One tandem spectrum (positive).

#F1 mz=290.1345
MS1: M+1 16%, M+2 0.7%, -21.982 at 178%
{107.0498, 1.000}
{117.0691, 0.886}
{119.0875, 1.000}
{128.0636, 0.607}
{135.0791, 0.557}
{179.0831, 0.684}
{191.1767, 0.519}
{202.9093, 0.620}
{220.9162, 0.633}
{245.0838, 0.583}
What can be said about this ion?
Ion formula probably C14H21NNaO4+. Some main peaks are unassigned, so the spectrum may be mixed. Eluted at 7.3 min. Energy setting: 15.

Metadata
MS platform: Waters SYNAPT G2-S
